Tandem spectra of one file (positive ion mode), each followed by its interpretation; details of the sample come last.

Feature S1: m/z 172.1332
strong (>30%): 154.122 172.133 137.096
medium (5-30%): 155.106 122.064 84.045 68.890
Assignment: Likely gabapentin, NCC1(CC(=O)O)CCCCC1 (C9H17NO2, [M+H]+). Likely class: Carboxylic acids and derivatives. Confidence 0.86. It comes off at 0.3 min.
Candidates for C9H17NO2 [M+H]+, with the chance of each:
gabapentin, NCC1(CC(=O)O)CCCCC1 (0.86)
something else (0.14)
Peak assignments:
172.133 = C9H18NO2+ (precursor)
155.106 = C9H15O2+
154.122 = C9H16NO+
137.096 = C9H13O+
84.045 = C4H6NO+

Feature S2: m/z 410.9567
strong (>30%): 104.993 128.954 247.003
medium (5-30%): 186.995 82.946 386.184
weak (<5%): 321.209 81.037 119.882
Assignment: Formula candidates: C9H9N4O9P2S+ 0.26. The spectrum may be mixed. It comes off at 0.4 min.

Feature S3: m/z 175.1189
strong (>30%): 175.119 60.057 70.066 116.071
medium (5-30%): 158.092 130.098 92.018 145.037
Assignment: [M+H]+ of C6H14N4O2; best candidate, uncertain: Arginine, NC(N)=NCCCC(N)C(=O)O. Likely class: Carboxylic acids and derivatives. Confidence 0.68. It comes off at 0.5 min.
Candidates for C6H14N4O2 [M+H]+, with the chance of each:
Arginine, NC(N)=NCCCC(N)C(=O)O (0.68)
something else (0.32)
Peak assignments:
175.119 = C6H15N4O2+ (precursor)
158.092 = C6H12N3O2+
130.098 = C5H12N3O+
116.071 = C5H10NO2+
70.066 = C4H8N+

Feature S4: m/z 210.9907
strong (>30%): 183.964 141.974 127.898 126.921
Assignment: Reads as inorganic or metal-containing ion. Confidence 0.65. It comes off at 0.8 min.

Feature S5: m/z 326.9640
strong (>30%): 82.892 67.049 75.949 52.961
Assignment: Reads as inorganic or metal-containing ion. Confidence 0.65. It comes off at 2.4 min.

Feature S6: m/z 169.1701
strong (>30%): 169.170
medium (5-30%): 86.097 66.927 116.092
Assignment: Likely formula C10H20N2 ([M+H]+, ion C10H21N2+). Confidence 0.85. The spectrum may be mixed. It comes off at 2.8 min.
Candidates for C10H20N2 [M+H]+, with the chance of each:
4-Piperidinopiperidine, C1CCN(C2CCNCC2)CC1 (0.41)
something else (0.59)
Peak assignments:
169.170 = C10H21N2+ (precursor)
86.097 = C5H12N+

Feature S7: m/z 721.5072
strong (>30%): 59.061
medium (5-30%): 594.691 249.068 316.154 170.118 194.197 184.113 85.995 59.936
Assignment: Not annotated. It comes off at 2.9 min.

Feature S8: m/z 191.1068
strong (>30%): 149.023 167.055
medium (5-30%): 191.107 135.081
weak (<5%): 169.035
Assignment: Composition C12H15O2+; not identified further. Another ion of the same compound would help confirm this. Some main peaks are unassigned, so the spectrum may be mixed. The spectrum may be mixed. It comes off at 2.9 min.

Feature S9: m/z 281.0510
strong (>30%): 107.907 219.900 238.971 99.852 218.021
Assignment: Reads as inorganic or metal-containing ion. Confidence 0.65. It comes off at 3.4 min.

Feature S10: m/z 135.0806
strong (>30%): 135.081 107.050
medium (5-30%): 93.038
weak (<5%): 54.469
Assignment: Composition C9H11O+; not identified further. Confidence 1.00. It comes off at 4.1 min.
Candidates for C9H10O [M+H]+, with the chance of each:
Chavicol, C=CCc1ccc(O)cc1 (0.04)
3-methyl-2-oxabicyclo[3.3.1]nona-1(8),5(9),6-triene, CC1Cc2cccc(c2)O1 (0.04)
2-allylphenol, C=CCc1ccccc1O (0.04)
something else (0.88)
Peak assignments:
135.081 = C9H11O+ (precursor)
107.050 = C7H7O+

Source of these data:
Source: Homo sapiens
Mass spectrometer: Thermo Scientific Q Exactive Orbitrap
Method: lipidomics positive mode
Clinical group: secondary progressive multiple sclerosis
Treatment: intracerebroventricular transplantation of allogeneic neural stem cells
Material: cerebrospinal fluid
Time: run-in start (before transplantation)
This injection: time group: START
Study: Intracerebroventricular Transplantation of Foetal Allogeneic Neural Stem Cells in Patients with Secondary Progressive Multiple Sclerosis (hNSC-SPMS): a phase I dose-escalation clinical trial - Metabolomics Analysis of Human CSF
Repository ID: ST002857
